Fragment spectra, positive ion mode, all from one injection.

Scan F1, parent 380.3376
363.312 6 C20H43O5+ (NH3 lost)
195.123 100 C8H19O5+
192.818 4
177.112 4
151.097 9 C6H15O4+
133.086 45
107.071 6 C4H11O3+
89.060 91
71.086 7 C5H11+
Assignment: [M+NH4]+ of C20H42O5; a weak lead is 3,6,9,12-Tetraoxatetracosan-1-ol, CCCCCCCCCCCCOCCOCCOCCOCCO or something close to it. Class: Organooxygen compounds. Confidence 0.69. Elutes at 8.0 min.
Ranked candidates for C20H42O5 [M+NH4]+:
- 3,6,9,12-Tetraoxatetracosan-1-ol, CCCCCCCCCCCCOCCOCCOCCOCCO: 69%
- 2-[2-[2-(2-dodecan-2-yloxyethoxy)ethoxy]ethoxy]ethanol, CCCCCCCCCCC(C)OCCOCCOCCOCCO: 9%
- 2-[2-[2-(2-dodecan-3-yloxyethoxy)ethoxy]ethoxy]ethanol, CCCCCCCCCC(CC)OCCOCCOCCOCCO: 6%
- not listed: 16%

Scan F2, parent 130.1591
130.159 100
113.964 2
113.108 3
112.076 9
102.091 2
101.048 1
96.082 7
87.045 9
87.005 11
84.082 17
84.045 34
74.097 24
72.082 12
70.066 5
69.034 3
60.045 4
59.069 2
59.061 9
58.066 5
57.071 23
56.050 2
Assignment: Composition C8H20N+; not identified further. Elutes at 8.0 min.

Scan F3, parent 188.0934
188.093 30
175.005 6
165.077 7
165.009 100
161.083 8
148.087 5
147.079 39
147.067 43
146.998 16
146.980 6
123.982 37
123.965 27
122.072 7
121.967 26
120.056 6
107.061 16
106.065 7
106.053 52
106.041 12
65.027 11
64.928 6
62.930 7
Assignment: Tentative composition C9H10N5+. The call may need more than this one scan. Elutes at 8.0 min.

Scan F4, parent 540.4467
540.449 13 C28H62NO8+ (precursor)
523.420 5 C28H59O8+ (NH3 lost)
341.181 3
327.202 58 C14H31O8+
177.112 10
133.086 50
107.071 3
103.040 3
89.060 100
87.045 5 C4H7O2+
Assignment: [M+NH4]+ of C28H58O8; a weak lead is CCCCCCCCCCCCCCOCCOCCOCCOCCOCCOCCOCCO or something close to it. Class: Organooxygen compounds. Confidence 0.61. Elutes at 7.9 min.
Ranked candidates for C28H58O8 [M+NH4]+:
- CCCCCCCCCCCCCCOCCOCCOCCOCCOCCOCCOCCO: 61%
- not listed: 39%

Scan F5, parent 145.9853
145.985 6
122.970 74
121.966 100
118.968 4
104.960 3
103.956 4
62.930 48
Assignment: Likely inorganic or metal-containing ion. Confidence 0.80. Elutes at 7.9 min.

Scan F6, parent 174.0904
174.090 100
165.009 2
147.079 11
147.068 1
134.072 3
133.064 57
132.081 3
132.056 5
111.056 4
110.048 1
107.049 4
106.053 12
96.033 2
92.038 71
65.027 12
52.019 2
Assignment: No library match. No formula scored well. Neutral losses: HCN to 147.079. Elutes at 8.0 min.

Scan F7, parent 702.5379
702.536 30 C35H76NO12+ (precursor)
503.309 30 C22H47O12+
445.801 3
235.262 4
177.112 15 C8H17O4+
157.101 3
133.086 47 C6H13O3+
128.042 3
103.036 3
89.060 100 C4H9O2+
87.045 12 C4H7O2+
Assignment: Tentative composition C35H76NO12+. Confidence 0.58. Elutes at 8.0 min.
Ranked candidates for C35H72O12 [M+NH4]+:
- CCCCCCCCCCCCCOCCOCCOCCOCCOCCOCCOCCOCCOCCOCCOCCO: 41%
- not listed: 59%

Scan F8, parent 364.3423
197.192 6
151.097 100 C6H15O4+
133.086 10
118.068 2
107.071 6 C4H11O3+
91.969 3
89.060 80
87.044 2
83.100 2
73.029 4
71.087 5 C5H11+
57.071 5 C4H9+
Assignment: [M+NH4]+ of C20H42O4; a weak lead is 2-[2-(2-tetradecoxyethoxy)ethoxy]ethanol, CCCCCCCCCCCCCCOCCOCCOCCO or something close to it. Class: Organooxygen compounds. Confidence 0.59. Elutes at 8.0 min.
Ranked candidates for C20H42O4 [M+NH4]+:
- 2-[2-(2-tetradecoxyethoxy)ethoxy]ethanol, CCCCCCCCCCCCCCOCCOCCOCCO: 59%
- not listed: 41%

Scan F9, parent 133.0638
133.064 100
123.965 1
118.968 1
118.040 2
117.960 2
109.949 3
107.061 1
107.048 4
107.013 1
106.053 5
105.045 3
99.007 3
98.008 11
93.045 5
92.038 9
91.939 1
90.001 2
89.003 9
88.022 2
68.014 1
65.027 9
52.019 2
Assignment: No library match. No formula scored well. Neutral losses: HCN to 106.053. Low-mass fragments fit 105.045 C6H5N2+. Elutes at 8.0 min.

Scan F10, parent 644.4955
644.496 31 C32H70NO11+ (precursor)
459.279 31 C20H43O11+
354.938 6
238.901 6
177.113 13 C8H17O4+
133.086 42 C6H13O3+
90.931 6
89.060 100 C4H9O2+
Assignment: C32H70NO11+; most likely C32H66O11 as [M+NH4]+. No structure assigned. Class: Organooxygen compounds. Confidence 0.88. Elutes at 8.0 min.
Ranked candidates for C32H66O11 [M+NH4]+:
- CCCCCCCCCCCCOCCOCCOCCOCCOCCOCCOCCOCCOCCOCCO: 37%
- CC(C)CC(C)CC(CC(C)C)OCCOCCOCCOCCOCCOCCOCCOCCOCCOCCO: 6%
- CCCCCCCCCCC(C)OCCOCCOCCOCCOCCOCCOCCOCCOCCOCCO (in silico): 4%
- not listed: 53%

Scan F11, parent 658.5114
658.509 33 C33H72NO11+ (precursor)
459.280 45 C20H43O11+
177.113 10 C8H17O4+
148.124 4
147.989 4
133.086 46 C6H13O3+
107.071 5 C4H11O3+
91.969 5
89.060 100 C4H9O2+
87.045 10 C4H7O2+
Assignment: C33H72NO11+; most likely C33H68O11 as [M+NH4]+. No structure assigned. Class: Organooxygen compounds. Confidence 0.78. Elutes at 8.0 min.
Ranked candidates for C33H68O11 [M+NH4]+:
- C13-Alcohol-10-ethoxylate, CCCCCCCCCCCCCOCCOCCOCCOCCOCCOCCOCCOCCOCCOCCO: 23%
- CCCCCCCCCCCC(C)OCCOCCOCCOCCOCCOCCOCCOCCOCCOCCO: 20%
- CC(C)CCCCCCCCCCOCCOCCOCCOCCOCCOCCOCCOCCOCCOCCO: 5%
- not listed: 52%

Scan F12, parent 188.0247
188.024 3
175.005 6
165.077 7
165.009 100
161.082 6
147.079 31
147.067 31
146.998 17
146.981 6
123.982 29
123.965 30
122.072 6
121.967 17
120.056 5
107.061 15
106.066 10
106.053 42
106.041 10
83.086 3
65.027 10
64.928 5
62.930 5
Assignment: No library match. No formula scored well. Elutes at 8.1 min.

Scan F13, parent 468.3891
468.389 7 C24H54NO7+ (precursor)
451.360 8
283.175 62 C12H27O7+
239.149 6 C10H23O6+
195.123 2
177.112 12
133.086 41
107.070 3
89.060 100
87.045 2
71.086 3
Assignment: C24H54NO7+; most likely C24H50O7 as [M+NH4]+. No structure assigned. Class: Organooxygen compounds. Confidence 0.84. Elutes at 7.9 min.
Ranked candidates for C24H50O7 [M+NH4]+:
- Hexaethylene glycol monododecyl ether, CCCCCCCCCCCCOCCOCCOCCOCCOCCOCCO: 38%
- CCCCCCCCCCC(C)OCCOCCOCCOCCOCCOCCO (in silico): 5%
- not listed: 57%

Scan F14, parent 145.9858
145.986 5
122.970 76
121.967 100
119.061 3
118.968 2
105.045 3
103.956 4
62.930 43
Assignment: Likely inorganic or metal-containing ion. Confidence 0.80. Elutes at 8.1 min.

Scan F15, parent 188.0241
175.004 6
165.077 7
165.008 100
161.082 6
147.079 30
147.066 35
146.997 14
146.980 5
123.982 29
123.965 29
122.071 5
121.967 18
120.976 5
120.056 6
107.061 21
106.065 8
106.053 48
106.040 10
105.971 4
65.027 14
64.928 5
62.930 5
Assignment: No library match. No formula scored well. Low-mass fragments fit 120.056 C6H6N3+, 107.061 C6H7N2+. Elutes at 7.9 min.

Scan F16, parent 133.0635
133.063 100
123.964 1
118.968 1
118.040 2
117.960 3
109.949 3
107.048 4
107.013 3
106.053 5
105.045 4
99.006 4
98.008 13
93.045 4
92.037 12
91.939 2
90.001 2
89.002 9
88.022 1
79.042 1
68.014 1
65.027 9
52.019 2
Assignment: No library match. No formula scored well. Neutral losses: HCN to 106.053. Low-mass fragments fit 118.040 C6H4N3+, 105.045 C6H5N2+, 93.045 C5H5N2+. Elutes at 7.9 min.

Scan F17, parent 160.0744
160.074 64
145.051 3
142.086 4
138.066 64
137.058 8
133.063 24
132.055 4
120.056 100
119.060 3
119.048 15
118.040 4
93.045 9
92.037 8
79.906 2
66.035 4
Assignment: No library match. No formula scored well. Neutral losses: HCN to 133.063. Low-mass fragments fit 120.056 C6H6N3+, 93.045 C5H5N2+. Elutes at 7.9 min.

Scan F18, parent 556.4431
556.442 18 C28H62NO9+ (precursor)
371.228 54 C16H35O9+
283.176 2
177.112 11 C8H17O4+
133.086 50 C6H13O3+
107.071 4
89.060 100 C4H9O2+
87.045 5 C4H7O2+
71.086 2
Assignment: Likely Octaethylene glycol monododecyl ether, CCCCCCCCCCCCOCCOCCOCCOCCOCCOCCOCCOCCO or a close isomer (C28H58O9, [M+NH4]+). Class: Organooxygen compounds. Confidence 0.74. Elutes at 8.0 min.
Ranked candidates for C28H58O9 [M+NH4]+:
- Octaethylene glycol monododecyl ether, CCCCCCCCCCCCOCCOCCOCCOCCOCCOCCOCCOCCO: 74%
- not listed: 26%

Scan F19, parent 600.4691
600.465 16 C30H66NO10+ (precursor)
435.811 4
415.255 26 C18H39O10+
327.207 5
177.113 12 C8H17O4+
177.058 4
133.086 42 C6H13O3+
121.930 5
89.060 100 C4H9O2+
87.045 4 C4H7O2+
65.901 4
Assignment: Likely Polidocanol, CCCCCCCCCCCCOCCOCCOCCOCCOCCOCCOCCOCCOCCO or a close isomer (C30H62O10, [M+NH4]+). Class: Organooxygen compounds. Confidence 0.85. Elutes at 8.0 min.
Ranked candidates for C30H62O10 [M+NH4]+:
- Polidocanol, CCCCCCCCCCCCOCCOCCOCCOCCOCCOCCOCCOCCOCCO: 85%
- not listed: 15%

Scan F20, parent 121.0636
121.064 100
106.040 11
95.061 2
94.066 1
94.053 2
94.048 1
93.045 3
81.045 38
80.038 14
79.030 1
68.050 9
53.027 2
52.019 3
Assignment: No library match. No formula scored well. Low-mass fragments fit 93.045 C5H5N2+, 81.045 C4H5N2+, 68.050 C4H6N+, 52.019 C3H2N+. Elutes at 7.9 min.

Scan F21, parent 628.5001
628.491 20
512.573 5
415.255 29 C18H39O10+
177.112 16 C8H17O4+
161.962 5
133.086 58 C6H13O3+
89.060 100 C4H9O2+
87.044 8 C4H7O2+
Assignment: [M+NH4]+ of C32H66O10; a weak lead is CCCCCCCCCCCCCCOCCOCCOCCOCCOCCOCCOCCOCCOCCO or something close to it. Class: Organooxygen compounds. Confidence 0.66. Elutes at 7.9 min.
Ranked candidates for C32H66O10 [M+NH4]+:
- CCCCCCCCCCCCCCOCCOCCOCCOCCOCCOCCOCCOCCOCCO: 66%
- not listed: 34%

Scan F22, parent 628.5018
628.499 23 C32H70NO10+ (precursor)
415.254 41 C18H39O10+
355.325 5
349.782 6
254.793 6
223.244 6
177.113 9 C8H17O4+
153.996 6
145.187 6
133.086 56 C6H13O3+
89.061 100 C4H9O2+
87.045 8 C4H7O2+
57.071 5 C4H9+
Assignment: [M+NH4]+ of C32H66O10; a weak lead is CCCCCCCCCCCCCCOCCOCCOCCOCCOCCOCCOCCOCCOCCO or something close to it. Class: Organooxygen compounds. Confidence 0.65. Elutes at 8.1 min.
Ranked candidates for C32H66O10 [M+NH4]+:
- CCCCCCCCCCCCCCOCCOCCOCCOCCOCCOCCOCCOCCOCCO: 65%
- not listed: 35%

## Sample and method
Organism or sample type: Solanum tuberosum
Instrument: Orbitrap
Material: tuber skin (periderm)
Extract: methanol with 1% acetic acid
Tags: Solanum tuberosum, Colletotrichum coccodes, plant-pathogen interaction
